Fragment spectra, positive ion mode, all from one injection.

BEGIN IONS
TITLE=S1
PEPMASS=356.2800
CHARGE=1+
69.0702 8 C5H9+
74.0240 14 C2H4NO2+
81.0701 16 C6H9+
90.9766 8
95.0855 17 C7H11+
109.1011 8 C8H13+
292.2634 30 C19H34NO+ (loss of CH2O2 + H2O)
310.2734 100 C19H36NO2+ (loss of CH2O2)
311.2775 23
356.2803 31 precursor
END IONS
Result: Likely formula C20H37NO4 ([M+H]+, ion C20H38NO4+). This scan alone may not settle the call. Retention 247 s.
Structure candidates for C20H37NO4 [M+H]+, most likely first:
  18-(carboxymethylamino)octadec-9-enoic acid, O=C(O)CCCCCCCC=CCCCCCCCCNCC(=O)O (0.05)
  NC(CCCCCCCCC=CCCCCCCCC(=O)O)C(=O)O (in silico) (0.05)
  something else (0.90)

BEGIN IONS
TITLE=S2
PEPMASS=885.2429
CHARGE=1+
86.0965 5
109.0284 5 C6H5O2+
127.0390 7 C6H7O3+
145.0281 31 C9H5O2+
149.0217 16 C6H6NaO3+
177.0546 100 C10H9O3+
178.0587 6
199.0367 37 C10H8NaO3+
343.0792 96
344.0833 7
END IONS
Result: Tentatively COc1cc(C=CC(=O)OCC2OC(COC(C)=O)(OC3OC(COC(C)=O)C(O)C(OC(C)=O)C3OC(C)=O)C(OC(=O)C=Cc3ccc(O)c(OC)c3)C2O)ccc1O or a related isomer (C40H46O21, [M+Na]+). Likely class: Carboxylic acids and derivatives. Retention 249 s.
Structure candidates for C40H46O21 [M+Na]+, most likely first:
  COc1cc(C=CC(=O)OCC2OC(COC(C)=O)(OC3OC(COC(C)=O)C(OC(C)=O)C(O)C3OC(C)=O)C(OC(=O)C=Cc3ccc(O)c(OC)c3)C2O)ccc1O (0.30)
  COc1cc(C=CC(=O)OCC2OC(COC(C)=O)(OC3OC(COC(C)=O)C(O)C(OC(C)=O)C3OC(C)=O)C(OC(=O)C=Cc3ccc(O)c(OC)c3)C2O)ccc1O (0.19)
  COc1cc(C=CC(=O)OCC2OC(COC(C)=O)(OC3OC(COC(C)=O)C(OC(C)=O)C(OC(C)=O)C3O)C(OC(=O)C=Cc3ccc(O)c(OC)c3)C2O)ccc1O (0.12)
  COc1cc(C=CC(=O)OCC2OC(CO)(OC3OC(COC(C)=O)C(OC(C)=O)C(OC(C)=O)C3OC(C)=O)C(OC(=O)C=Cc3ccc(O)c(OC)c3)C2O)ccc1O (0.06)
  something else (0.33)

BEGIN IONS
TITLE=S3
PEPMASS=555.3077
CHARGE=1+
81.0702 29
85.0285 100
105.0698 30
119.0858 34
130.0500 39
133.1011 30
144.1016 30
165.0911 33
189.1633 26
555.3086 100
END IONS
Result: Fragments with one fitting formula: 133.1011 C10H13+, 130.0500 C5H8NO3+, 119.0858 C9H11+, 105.0698 C8H9+, 85.0285 C4H5O2+, 81.0702 C6H9+. Retention 249 s.

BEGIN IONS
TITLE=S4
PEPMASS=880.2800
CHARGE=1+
81.0337 2
109.0283 20 C6H5O2+
127.0395 7 C6H7O3+
145.0283 11 C9H5O2+
169.0497 15 C8H9O4+
177.0547 100 C10H9O3+
178.0583 10
285.0746 2
303.0855 5 C16H15O6+
345.0980 6 C18H17O7+
END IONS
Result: Tentatively COc1cc(C=CC(=O)OCC2OC(COC(C)=O)(OC3OC(COC(C)=O)C(O)C(OC(C)=O)C3OC(C)=O)C(OC(=O)C=Cc3ccc(O)c(OC)c3)C2O)ccc1O or a related isomer (C40H46O21, [M+NH4]+). Likely class: Carboxylic acids and derivatives. Retention 250 s.
Structure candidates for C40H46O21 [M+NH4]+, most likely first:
  COc1cc(C=CC(=O)OCC2OC(COC(C)=O)(OC3OC(COC(C)=O)C(OC(C)=O)C(O)C3OC(C)=O)C(OC(=O)C=Cc3ccc(O)c(OC)c3)C2O)ccc1O (0.30)
  COc1cc(C=CC(=O)OCC2OC(COC(C)=O)(OC3OC(COC(C)=O)C(O)C(OC(C)=O)C3OC(C)=O)C(OC(=O)C=Cc3ccc(O)c(OC)c3)C2O)ccc1O (0.19)
  COc1cc(C=CC(=O)OCC2OC(COC(C)=O)(OC3OC(COC(C)=O)C(OC(C)=O)C(OC(C)=O)C3O)C(OC(=O)C=Cc3ccc(O)c(OC)c3)C2O)ccc1O (0.09)
  something else (0.42)

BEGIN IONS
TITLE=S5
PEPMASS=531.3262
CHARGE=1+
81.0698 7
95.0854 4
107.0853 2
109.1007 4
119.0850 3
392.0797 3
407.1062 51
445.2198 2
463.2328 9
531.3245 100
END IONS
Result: Fragments with one fitting formula: 119.0850 C9H11+, 109.1007 C8H13+, 95.0854 C7H11+, 81.0698 C6H9+. Retention 250 s.

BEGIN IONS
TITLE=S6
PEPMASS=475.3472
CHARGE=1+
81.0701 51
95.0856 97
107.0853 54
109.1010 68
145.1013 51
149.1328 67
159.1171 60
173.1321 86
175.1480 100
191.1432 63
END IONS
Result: Tentative formulas, best first: C23H47N4O6+, score 0.10. Fragments with one fitting formula: 173.1321 C13H17+, 159.1171 C12H15+, 149.1328 C11H17+, 145.1013 C11H13+, 109.1010 C8H13+, 107.0853 C8H11+, 95.0856 C7H11+, 81.0701 C6H9+. Retention 251 s.

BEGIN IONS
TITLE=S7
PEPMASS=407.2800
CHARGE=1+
62.9822 48
67.0548 47 C5H7+
81.0701 78 C6H9+
95.0856 100 C7H11+
107.0854 30 C8H11+
109.1012 41 C8H13+
135.1169 33 C10H15+
157.1013 27 C12H13+
279.2305 36 C18H31O2+ (loss of C6H8O3)
353.2472 48 C24H33O2+ (loss of 3 H2O)
END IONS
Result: Likely formula C24H38O5 ([M+H]+, ion C24H39O5+). Likely class: Steroids and steroid derivatives. This scan alone may not settle the call. Retention 251 s.
Structure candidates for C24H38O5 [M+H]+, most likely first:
  CC(CCC(=O)O)C1CCC2C3C(=O)C(O)C4CC(O)CCC4(C)C3CCC12C (0.13)
  3alpha,12beta-Dihydroxy-11-oxo-5beta-cholan-24-oic Acid, CC(CCC(=O)O)C1CCC2C3CCC4CC(O)CCC4(C)C3C(=O)C(O)C12C (0.05)
  7-Ketodeoxycholic acid, CC(CCC(=O)O)C1CCC2C3C(=O)CC4CC(O)CCC4(C)C3CC(O)C12C (0.04)
  CC(CCC(=O)O)C1CCC2C3CCC4CC(O)CCC4(C)C3CC(=O)OC12C (0.04)
  something else (0.74)

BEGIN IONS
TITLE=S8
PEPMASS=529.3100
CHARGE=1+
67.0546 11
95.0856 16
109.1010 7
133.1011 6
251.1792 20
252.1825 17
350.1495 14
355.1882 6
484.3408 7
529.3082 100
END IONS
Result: Fragments with one fitting formula: 133.1011 C10H13+, 109.1010 C8H13+, 95.0856 C7H11+, 67.0546 C5H7+. Retention 252 s.

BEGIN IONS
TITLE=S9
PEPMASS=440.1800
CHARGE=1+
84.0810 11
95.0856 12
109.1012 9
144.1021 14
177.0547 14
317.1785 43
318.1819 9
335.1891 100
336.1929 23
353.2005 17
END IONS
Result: Tentative formulas, best first: C23H26N3O6+, score 0.12. Fragments with one fitting formula: 109.1012 C8H13+, 95.0856 C7H11+, 84.0810 C5H10N+. Retention 252 s.

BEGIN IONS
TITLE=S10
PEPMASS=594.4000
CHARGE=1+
95.0857 100 C7H11+
121.1010 69 C9H13+
149.1327 70 C11H17+
161.1324 80 C12H17+
189.1638 99 C14H21+
207.1745 86 C14H23O+
249.1846 71 C16H25O2+
301.1074 64 C17H17O5+
425.3421 87 C29H45O2+ (loss of C4H11NO6)
437.3420 97 C30H45O2+ (loss of C3H11NO6)
END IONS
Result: Composition C33H56NO8+; not identified further. This scan alone may not settle the call. Retention 253 s.

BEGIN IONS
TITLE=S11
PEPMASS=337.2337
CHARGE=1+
81.0705 8 C6H9+
85.0286 51 C4H5O2+
107.0855 9 C8H11+
149.1327 14 C11H17+ (loss of C7H17NaO4)
177.0549 10
247.1352 10
279.1588 31
295.1656 10
319.2252 26 C18H32NaO3+ (loss of H2O)
337.2342 100 precursor
END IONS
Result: Likely formula C18H34O4 ([M+Na]+, ion C18H34NaO4+). This scan alone may not settle the call. Retention 253 s.

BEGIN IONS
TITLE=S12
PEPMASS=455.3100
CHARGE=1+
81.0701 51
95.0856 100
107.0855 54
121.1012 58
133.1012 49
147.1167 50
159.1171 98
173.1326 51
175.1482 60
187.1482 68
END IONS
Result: Tentative formulas, best first: C24H43N2O6+, score 0.50. Fragments with one fitting formula: 173.1326 C13H17+, 159.1171 C12H15+, 147.1167 C11H15+, 133.1012 C10H13+, 121.1012 C9H13+, 107.0855 C8H11+, 95.0856 C7H11+, 81.0701 C6H9+. Retention 253 s.

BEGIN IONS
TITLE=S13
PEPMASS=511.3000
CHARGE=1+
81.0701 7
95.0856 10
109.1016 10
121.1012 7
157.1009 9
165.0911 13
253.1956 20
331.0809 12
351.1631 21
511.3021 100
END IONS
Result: Fragments with one fitting formula: 157.1009 C12H13+, 121.1012 C9H13+, 109.1016 C8H13+, 95.0856 C7H11+, 81.0701 C6H9+. Retention 254 s.

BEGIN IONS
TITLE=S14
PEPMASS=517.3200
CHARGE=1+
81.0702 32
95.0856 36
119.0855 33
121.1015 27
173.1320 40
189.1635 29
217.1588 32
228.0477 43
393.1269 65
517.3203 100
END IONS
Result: Fragments with one fitting formula: 173.1320 C13H17+, 121.1015 C9H13+, 119.0855 C9H11+, 95.0856 C7H11+, 81.0702 C6H9+. Retention 255 s.

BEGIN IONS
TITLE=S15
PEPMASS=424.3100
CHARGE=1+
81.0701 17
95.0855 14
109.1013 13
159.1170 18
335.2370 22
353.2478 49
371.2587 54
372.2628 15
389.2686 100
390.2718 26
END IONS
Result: Fragments with one fitting formula: 159.1170 C12H15+, 109.1013 C8H13+, 95.0855 C7H11+, 81.0701 C6H9+. Retention 255 s.

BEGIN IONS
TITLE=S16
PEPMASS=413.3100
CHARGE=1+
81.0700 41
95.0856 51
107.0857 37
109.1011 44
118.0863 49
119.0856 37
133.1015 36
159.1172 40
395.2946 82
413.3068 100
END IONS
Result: Fragments with one fitting formula: 159.1172 C12H15+, 133.1015 C10H13+, 119.0856 C9H11+, 118.0863 C5H12NO2+, 109.1011 C8H13+, 107.0857 C8H11+, 95.0856 C7H11+, 81.0700 C6H9+. Retention 256 s.

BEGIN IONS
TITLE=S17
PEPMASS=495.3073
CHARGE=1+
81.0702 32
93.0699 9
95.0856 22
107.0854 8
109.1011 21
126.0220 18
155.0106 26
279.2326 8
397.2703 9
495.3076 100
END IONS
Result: Fragments with one fitting formula: 109.1011 C8H13+, 107.0854 C8H11+, 95.0856 C7H11+, 93.0699 C7H9+, 81.0702 C6H9+. Retention 256 s.

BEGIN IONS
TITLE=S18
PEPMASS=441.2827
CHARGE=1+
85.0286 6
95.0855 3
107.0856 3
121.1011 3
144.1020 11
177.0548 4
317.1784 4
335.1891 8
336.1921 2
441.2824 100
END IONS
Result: Fragments with one fitting formula: 121.1011 C9H13+, 107.0856 C8H11+, 95.0855 C7H11+, 85.0286 C4H5O2+. Retention 256 s.

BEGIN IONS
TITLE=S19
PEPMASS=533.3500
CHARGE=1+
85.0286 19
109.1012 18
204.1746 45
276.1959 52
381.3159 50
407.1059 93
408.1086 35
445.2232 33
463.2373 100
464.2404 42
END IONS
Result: Fragments with one fitting formula: 109.1012 C8H13+, 85.0286 C4H5O2+. Retention 257 s.

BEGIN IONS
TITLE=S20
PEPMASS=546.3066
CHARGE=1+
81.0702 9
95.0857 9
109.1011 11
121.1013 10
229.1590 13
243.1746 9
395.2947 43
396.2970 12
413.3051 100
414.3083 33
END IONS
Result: Ion formula probably C27H48NO8S+. Retention 257 s.

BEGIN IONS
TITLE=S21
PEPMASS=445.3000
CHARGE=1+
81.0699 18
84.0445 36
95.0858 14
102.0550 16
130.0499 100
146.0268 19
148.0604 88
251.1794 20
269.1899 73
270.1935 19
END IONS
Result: Fragments with one fitting formula: 130.0499 C5H8NO3+, 102.0550 C4H8NO2+, 95.0858 C7H11+, 84.0445 C4H6NO+, 81.0699 C6H9+. Retention 257 s.

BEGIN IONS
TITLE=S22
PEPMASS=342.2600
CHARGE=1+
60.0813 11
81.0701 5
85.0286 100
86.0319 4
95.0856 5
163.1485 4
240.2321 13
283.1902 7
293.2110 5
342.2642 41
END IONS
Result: Fragments with one fitting formula: 85.0286 C4H5O2+, 60.0813 C3H10N+. Retention 257 s.

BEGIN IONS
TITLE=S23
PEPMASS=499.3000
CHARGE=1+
95.0855 79 C7H11+
107.0855 52 C8H11+
119.0855 54 C9H11+
121.1013 100 C9H13+
133.1012 57 C10H13+
159.1169 76 C12H15+
173.1324 97 C13H17+
175.1482 54 C13H19+
187.1481 88 C14H19+
191.1430 60 C13H19O+
END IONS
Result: Ion formula probably C28H44NaO6+. This ion alone may not settle the call. Retention 260 s.

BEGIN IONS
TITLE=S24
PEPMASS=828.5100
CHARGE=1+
69.0339 2
85.0285 50 C4H5O2+
97.0285 24 C5H5O2+
115.0391 9 C5H7O3+
127.0390 21 C6H7O3+
157.0498 19 C7H9O4+
175.0602 100 C7H11O5+
176.0629 4
177.0537 2
337.1153 2
END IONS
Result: Likely formula C43H70O14 ([M+NH4]+, ion C43H74NO14+). Retention 260 s.

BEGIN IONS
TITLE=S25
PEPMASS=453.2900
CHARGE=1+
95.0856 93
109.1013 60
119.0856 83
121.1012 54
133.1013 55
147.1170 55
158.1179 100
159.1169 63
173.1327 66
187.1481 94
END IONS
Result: Fragments with one fitting formula: 173.1327 C13H17+, 159.1169 C12H15+, 158.1179 C8H16NO2+, 147.1170 C11H15+, 133.1013 C10H13+, 121.1012 C9H13+, 119.0856 C9H11+, 109.1013 C8H13+, 95.0856 C7H11+. Retention 260 s.

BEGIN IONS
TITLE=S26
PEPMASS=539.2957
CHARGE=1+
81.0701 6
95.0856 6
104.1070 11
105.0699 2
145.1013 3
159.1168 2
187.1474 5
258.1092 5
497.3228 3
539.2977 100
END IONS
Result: Tentative formulas, best first: C27H43N2O9+, score 0.09. Fragments with one fitting formula: 159.1168 C12H15+, 145.1013 C11H13+, 105.0699 C8H9+, 104.1070 C5H14NO+, 95.0856 C7H11+, 81.0701 C6H9+. Retention 261 s.

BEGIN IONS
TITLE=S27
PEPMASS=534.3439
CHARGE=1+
95.0857 29 C7H11+
173.1324 46 C13H17+
175.1483 100 C13H19+
187.1481 29 C14H19+
233.1536 29 C15H21O2+
425.3045 33 C28H41O3+ (loss of C2H7NO4)
435.2887 32 C29H39O3+ (loss of CH9NO4)
453.3011 63 C29H41O4+ (loss of CH7NO3)
471.3114 79 C29H43O5+ (loss of CH5NO2)
534.3466 38 precursor
END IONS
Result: Likely formula C30H44O7 ([M+NH4]+, ion C30H48NO7+). Retention 261 s.

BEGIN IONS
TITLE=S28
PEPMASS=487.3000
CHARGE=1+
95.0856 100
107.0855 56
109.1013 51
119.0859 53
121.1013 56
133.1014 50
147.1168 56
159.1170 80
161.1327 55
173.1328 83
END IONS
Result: Tentative formulas, best first: C36H39O+, score 0.18; C24H43N2O8+, score 0.11. Fragments with one fitting formula: 173.1328 C13H17+, 161.1327 C12H17+, 159.1170 C12H15+, 147.1168 C11H15+, 133.1014 C10H13+, 121.1013 C9H13+, 119.0859 C9H11+, 109.1013 C8H13+, 107.0855 C8H11+, 95.0856 C7H11+. Retention 261 s.

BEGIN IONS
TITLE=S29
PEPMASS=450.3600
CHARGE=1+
81.0700 41 C6H9+
95.0855 41 C7H11+
107.0855 26 C8H11+
109.1013 31 C8H13+
121.1012 30 C9H13+
161.1328 39 C12H17+
215.1799 27 C16H23+
289.2160 65 C19H29O2+ (loss of C8H19NO2)
415.3216 100 C27H43O3+ (loss of H2O + NH3)
416.3229 40
END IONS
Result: Likely formula C27H44O4 ([M+NH4]+, ion C27H48NO4+). Likely class: Steroids and steroid derivatives. Retention 262 s.

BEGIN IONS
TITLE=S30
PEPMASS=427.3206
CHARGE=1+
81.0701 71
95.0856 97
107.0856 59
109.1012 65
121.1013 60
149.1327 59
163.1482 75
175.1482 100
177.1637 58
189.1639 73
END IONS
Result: Fragments with one fitting formula: 163.1482 C12H19+, 149.1327 C11H17+, 121.1013 C9H13+, 109.1012 C8H13+, 107.0856 C8H11+, 95.0856 C7H11+, 81.0701 C6H9+. Retention 262 s.

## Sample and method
Organism or sample type: Mus musculus
Instrument: Q Exactive
Preparation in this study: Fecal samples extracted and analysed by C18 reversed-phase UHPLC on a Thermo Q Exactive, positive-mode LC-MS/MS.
Time: day 4 of sleep disruption
Medium: regular chow diet
Treatment: control (no sleep disruption)
Latitude and longitude as deposited: 42.06 N, 87.67 W
Strain: C57BL/6N
Method: C18 RP UHPLC, Q Exactive, positive mode
Material: feces
Study: ONR MouseStudy
Repository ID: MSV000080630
